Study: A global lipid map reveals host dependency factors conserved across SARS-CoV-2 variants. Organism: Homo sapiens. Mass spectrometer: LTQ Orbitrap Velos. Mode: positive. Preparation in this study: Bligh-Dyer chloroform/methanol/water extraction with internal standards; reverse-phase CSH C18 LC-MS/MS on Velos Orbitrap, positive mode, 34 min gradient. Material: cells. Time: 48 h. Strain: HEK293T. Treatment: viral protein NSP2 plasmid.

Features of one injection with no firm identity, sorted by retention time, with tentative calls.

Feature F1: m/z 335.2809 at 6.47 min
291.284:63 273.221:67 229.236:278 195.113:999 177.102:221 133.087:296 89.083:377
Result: Composition C18H39O5+; not identified further. This scan alone may not settle the call. Some main peaks are unassigned, so the spectrum may be mixed.

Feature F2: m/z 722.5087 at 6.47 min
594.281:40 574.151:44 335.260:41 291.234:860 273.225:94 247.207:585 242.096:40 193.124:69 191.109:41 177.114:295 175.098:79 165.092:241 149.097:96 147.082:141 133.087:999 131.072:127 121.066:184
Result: Tentatively CCCCCCCCCc1ccc(OCCOCCOCCOCCOCCOCCOCCOCCOCCOCCOCCO)cc1 or a related isomer (C37H68O12, [M+NH4]+). Class: Phenol ethers. Confidence 0.53.
Peaks:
  121.066 = C8H9O+
  131.072 = C6H11O3+
  133.087 = C6H13O3+
  147.082 = C10H11O+
  149.097 = C10H13O+
  165.092 = C10H13O2+
  175.098 = C8H15O4+
  177.114 = C8H17O4+
  193.124 = C12H17O2+
  247.207 = C17H27O+
  291.234 = C19H31O2+
  335.260 = C21H35O3+
Ranked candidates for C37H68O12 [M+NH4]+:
  CCCCCCCCCc1ccc(OCCOCCOCCOCCOCCOCCOCCOCCOCCOCCOCCO)cc1: 0.39
  CCCCCCC(C)(C)c1ccc(OCCOCCOCCOCCOCCOCCOCCOCCOCCOCCOCCO)cc1: 0.05
  CCC(C)CCC(CC)c1ccc(OCCOCCOCCOCCOCCOCCOCCOCCOCCOCCOCCO)cc1: 0.05
  CCCCCC(C)(CC)c1ccc(OCCOCCOCCOCCOCCOCCOCCOCCOCCOCCOCCO)cc1: 0.04
  none of these: 0.47

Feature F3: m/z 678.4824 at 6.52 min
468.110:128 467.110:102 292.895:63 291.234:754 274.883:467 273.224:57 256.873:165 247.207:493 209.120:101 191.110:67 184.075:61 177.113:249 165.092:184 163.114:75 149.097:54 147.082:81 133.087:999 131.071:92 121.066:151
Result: Tentatively CCCCCCCCCc1ccc(OCCOCCOCCOCCOCCOCCOCCOCCOCCOCCO)cc1 or a related isomer (C35H64O11, [M+NH4]+). Class: Phenol ethers. Confidence 0.52.
Peaks:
  121.066 = C8H9O+
  131.071 = C6H11O3+
  133.087 = C6H13O3+
  147.082 = C10H11O+
  149.097 = C10H13O+
  163.114 = C11H15O+
  165.092 = C10H13O2+
  177.113 = C8H17O4+
  247.207 = C17H27O+
  291.234 = C19H31O2+
Ranked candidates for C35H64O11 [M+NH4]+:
  CCCCCCCCCc1ccc(OCCOCCOCCOCCOCCOCCOCCOCCOCCOCCO)cc1: 0.34
  CC(C)CC(C)CC(C)c1ccc(OCCOCCOCCOCCOCCOCCOCCOCCOCCOCCO)cc1: 0.06
  CCC(C)CCC(CC)c1ccc(OCCOCCOCCOCCOCCOCCOCCOCCOCCOCCO)cc1: 0.06
  CCCCCCC(C)(C)c1ccc(OCCOCCOCCOCCOCCOCCOCCOCCOCCOCCO)cc1: 0.04
  CC(C)CCCCCCc1ccc(OCCOCCOCCOCCOCCOCCOCCOCCOCCOCCO)cc1: 0.03
  none of these: 0.47

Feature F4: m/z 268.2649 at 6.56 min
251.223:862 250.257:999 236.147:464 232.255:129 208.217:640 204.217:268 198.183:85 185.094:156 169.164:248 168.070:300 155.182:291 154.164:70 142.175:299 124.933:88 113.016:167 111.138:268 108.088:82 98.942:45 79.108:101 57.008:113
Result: Best ion formula, uncertain: C17H34NO+. This scan alone may not settle the call. Some main peaks are unassigned, so the spectrum may be mixed.

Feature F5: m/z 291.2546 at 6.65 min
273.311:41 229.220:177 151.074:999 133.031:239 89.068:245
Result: Composition C16H35O4+; not identified further. This scan alone may not settle the call.

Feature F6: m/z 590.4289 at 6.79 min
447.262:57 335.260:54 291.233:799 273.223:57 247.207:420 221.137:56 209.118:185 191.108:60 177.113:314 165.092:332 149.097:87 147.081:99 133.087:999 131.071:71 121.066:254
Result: Tentatively CCCCCCCCCc1ccc(OCCOCCOCCOCCOCCOCCOCCOCCO)cc1 or a related isomer (C31H56O9, [M+NH4]+). Confidence 0.52.
Peaks:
  121.066 = C8H9O+
  131.071 = C6H11O3+
  147.081 = C10H11O+
  149.097 = C10H13O+
  165.092 = C10H13O2+
  191.108 = C12H15O2+
  209.118 = C12H17O3+
  247.207 = C17H27O+
  273.223 = C19H29O+
  291.233 = C19H31O2+
  447.262 = C22H39O9+
Ranked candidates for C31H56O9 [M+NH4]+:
  CCCCCCCCCc1ccc(OCCOCCOCCOCCOCCOCCOCCOCCO)cc1: 0.32
  CCCCCCC(C)(C)c1ccc(OCCOCCOCCOCCOCCOCCOCCOCCO)cc1: 0.06
  CCC(C)CCC(CC)c1ccc(OCCOCCOCCOCCOCCOCCOCCOCCO)cc1: 0.04
  CCCCC(CCCC)c1ccc(OCCOCCOCCOCCOCCOCCOCCOCCO)cc1: 0.04
  CCCCCC(C)(CC)c1ccc(OCCOCCOCCOCCOCCOCCOCCOCCO)cc1: 0.03
  none of these: 0.51

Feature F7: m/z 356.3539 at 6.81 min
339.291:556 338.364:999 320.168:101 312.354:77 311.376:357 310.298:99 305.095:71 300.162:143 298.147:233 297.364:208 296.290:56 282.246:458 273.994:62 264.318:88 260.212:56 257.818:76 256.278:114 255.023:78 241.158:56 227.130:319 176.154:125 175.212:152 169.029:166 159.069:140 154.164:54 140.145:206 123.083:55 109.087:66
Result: Best ion formula, uncertain: C22H46NO2+. Some main peaks are unassigned, so the spectrum may be mixed.

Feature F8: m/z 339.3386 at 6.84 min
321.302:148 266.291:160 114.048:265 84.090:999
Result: Composition C21H43N2O+; not identified further. This scan alone may not settle the call. Some main peaks are unassigned, so the spectrum may be mixed.

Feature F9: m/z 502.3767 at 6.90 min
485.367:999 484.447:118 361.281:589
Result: Composition C27H52NO7+; not identified further. This scan alone may not settle the call.

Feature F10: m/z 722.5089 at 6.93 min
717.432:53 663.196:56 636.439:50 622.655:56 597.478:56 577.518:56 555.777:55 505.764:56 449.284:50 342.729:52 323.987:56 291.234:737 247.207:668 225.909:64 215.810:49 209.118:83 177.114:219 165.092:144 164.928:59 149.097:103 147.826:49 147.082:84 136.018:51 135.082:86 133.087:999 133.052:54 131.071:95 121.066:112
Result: Tentatively CCCCCCCCCc1ccc(OCCOCCOCCOCCOCCOCCOCCOCCOCCOCCOCCO)cc1 or a related isomer (C37H68O12, [M+NH4]+). Class: Phenol ethers. Confidence 0.52.
Peaks:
  121.066 = C8H9O+
  131.071 = C6H11O3+
  133.087 = C6H13O3+
  147.082 = C10H11O+
  149.097 = C10H13O+
  165.092 = C10H13O2+
  177.114 = C8H17O4+
  209.118 = C12H17O3+
  247.207 = C17H27O+
  291.234 = C19H31O2+
Ranked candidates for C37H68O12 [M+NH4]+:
  CCCCCCCCCc1ccc(OCCOCCOCCOCCOCCOCCOCCOCCOCCOCCOCCO)cc1: 0.39
  CCCCCCC(C)(C)c1ccc(OCCOCCOCCOCCOCCOCCOCCOCCOCCOCCOCCO)cc1: 0.05
  CCC(C)CCC(CC)c1ccc(OCCOCCOCCOCCOCCOCCOCCOCCOCCOCCOCCO)cc1: 0.05
  CCCCCC(C)(CC)c1ccc(OCCOCCOCCOCCOCCOCCOCCOCCOCCOCCOCCO)cc1: 0.04
  none of these: 0.47

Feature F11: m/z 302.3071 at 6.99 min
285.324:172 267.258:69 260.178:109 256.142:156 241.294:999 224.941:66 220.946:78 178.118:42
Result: Best ion formula, uncertain: C18H40NO2+. Some main peaks are unassigned, so the spectrum may be mixed.

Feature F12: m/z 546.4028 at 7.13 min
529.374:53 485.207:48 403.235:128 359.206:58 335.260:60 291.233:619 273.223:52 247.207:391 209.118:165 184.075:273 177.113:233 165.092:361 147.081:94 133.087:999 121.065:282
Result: Tentatively CCCCCCCCCc1ccc(OCCOCCOCCOCCOCCOCCOCCO)cc1 or a related isomer (C29H52O8, [M+NH4]+). Confidence 0.51.
Peaks:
  121.065 = C8H9O+
  147.081 = C10H11O+
  165.092 = C10H13O2+
  184.075 = C9H12O4+•
  209.118 = C12H17O3+
  247.207 = C17H27O+
  273.223 = C19H29O+
  291.233 = C19H31O2+
  403.235 = C20H35O8+
Ranked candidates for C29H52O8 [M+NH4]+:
  CCCCCCCCCc1ccc(OCCOCCOCCOCCOCCOCCOCCO)cc1: 0.21
  CCCCCCC(C)(C)c1ccc(OCCOCCOCCOCCOCCOCCOCCO)cc1: 0.17
  none of these: 0.62

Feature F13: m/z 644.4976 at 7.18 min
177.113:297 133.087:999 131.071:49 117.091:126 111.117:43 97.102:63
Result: Tentatively CCCCCCCCCCCCOCCOCCOCCOCCOCCOCCOCCOCCOCCOCCO or a related isomer (C32H66O11, [M+NH4]+). Class: Organooxygen compounds. Confidence 0.69.
Peaks:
  97.102 = C7H13+
  111.117 = C8H15+
  117.091 = C6H13O2+
  131.071 = C6H11O3+
  133.087 = C6H13O3+
  177.113 = C8H17O4+
Ranked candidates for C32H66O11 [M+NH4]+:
  CCCCCCCCCCCCOCCOCCOCCOCCOCCOCCOCCOCCOCCOCCO: 0.69
  none of these: 0.31

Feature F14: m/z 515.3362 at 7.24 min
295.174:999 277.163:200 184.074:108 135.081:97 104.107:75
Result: By mass alone: 135.081 C9H11O+, 104.107 C5H14NO+.

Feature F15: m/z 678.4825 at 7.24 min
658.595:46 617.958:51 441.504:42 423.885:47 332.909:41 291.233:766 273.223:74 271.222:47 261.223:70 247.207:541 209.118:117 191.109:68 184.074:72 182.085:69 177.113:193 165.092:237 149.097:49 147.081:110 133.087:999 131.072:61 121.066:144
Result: Tentatively CCCCCCCCCc1ccc(OCCOCCOCCOCCOCCOCCOCCOCCOCCOCCO)cc1 or a related isomer (C35H64O11, [M+NH4]+). Class: Phenol ethers. Confidence 0.52.
Peaks:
  121.066 = C8H9O+
  131.072 = C6H11O3+
  133.087 = C6H13O3+
  147.081 = C10H11O+
  149.097 = C10H13O+
  165.092 = C10H13O2+
  177.113 = C8H17O4+
  191.109 = C12H15O2+
  209.118 = C12H17O3+
  247.207 = C17H27O+
  261.223 = C18H29O+
  273.223 = C19H29O+
  291.233 = C19H31O2+
Ranked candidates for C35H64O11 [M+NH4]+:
  CCCCCCCCCc1ccc(OCCOCCOCCOCCOCCOCCOCCOCCOCCOCCO)cc1: 0.34
  CC(C)CC(C)CC(C)c1ccc(OCCOCCOCCOCCOCCOCCOCCOCCOCCOCCO)cc1: 0.06
  CCC(C)CCC(CC)c1ccc(OCCOCCOCCOCCOCCOCCOCCOCCOCCOCCO)cc1: 0.06
  CCCCCCC(C)(C)c1ccc(OCCOCCOCCOCCOCCOCCOCCOCCOCCOCCO)cc1: 0.04
  CC(C)CCCCCCc1ccc(OCCOCCOCCOCCOCCOCCOCCOCCOCCOCCO)cc1: 0.03
  none of these: 0.47
